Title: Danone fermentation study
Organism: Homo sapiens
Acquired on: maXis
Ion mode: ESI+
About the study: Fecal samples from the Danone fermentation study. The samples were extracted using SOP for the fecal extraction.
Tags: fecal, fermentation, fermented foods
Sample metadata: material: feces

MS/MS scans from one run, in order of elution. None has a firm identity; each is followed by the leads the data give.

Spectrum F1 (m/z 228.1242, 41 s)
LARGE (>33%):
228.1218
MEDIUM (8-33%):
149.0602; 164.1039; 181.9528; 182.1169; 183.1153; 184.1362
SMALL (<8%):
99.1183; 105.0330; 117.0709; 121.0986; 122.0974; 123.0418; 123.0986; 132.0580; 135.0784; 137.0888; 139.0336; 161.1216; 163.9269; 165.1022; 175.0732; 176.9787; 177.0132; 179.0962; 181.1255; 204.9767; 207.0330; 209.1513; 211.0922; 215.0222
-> Ion formula C11H18NO4+; adduct and structure open. A better scan would help confirm this.

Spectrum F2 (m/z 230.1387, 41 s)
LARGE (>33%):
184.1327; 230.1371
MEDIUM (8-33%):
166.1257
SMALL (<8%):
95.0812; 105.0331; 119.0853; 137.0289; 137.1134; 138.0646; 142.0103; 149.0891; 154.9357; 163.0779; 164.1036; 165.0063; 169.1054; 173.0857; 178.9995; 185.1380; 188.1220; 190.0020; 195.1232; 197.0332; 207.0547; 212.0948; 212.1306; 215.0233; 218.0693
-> Ion C11H20NO4+, likely [M+H]+ of C11H19NO4; structure open. Class: Carboxylic acids and derivatives. Confidence 0.81.
Peak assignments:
  230.1371 precursor
  184.1327 C10H18NO2+ (loss of CH2O2)
  119.0853 C9H11+
  105.0331 C7H5O+

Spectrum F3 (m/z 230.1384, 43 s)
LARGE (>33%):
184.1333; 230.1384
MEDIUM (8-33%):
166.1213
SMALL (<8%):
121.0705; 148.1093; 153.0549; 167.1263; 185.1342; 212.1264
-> Ion C11H20NO4+, likely [M+H]+ of C11H19NO4; structure open. A better scan would help confirm this. Confidence 0.91.
Peak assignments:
  230.1384 precursor
  184.1333 C10H18NO2+ (loss of CH2O2)
  153.0549 C8H9O3+ (loss of C3H11NO)
Possible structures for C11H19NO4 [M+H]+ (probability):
  1-(5-carboxypentyl)pyrrolidine-2-carboxylic acid, O=C(O)CCCCCN1CCCC1C(=O)O, p=21%
  CC(C)CC(C(=O)O)N1CCCC1C(=O)O, p=12%
  O=C(O)CCCC(NC1CCCC1)C(=O)O, p=4%
  C=CCCCNC(CCCC(=O)O)C(=O)O (in silico), p=3%
  something else, p=60%
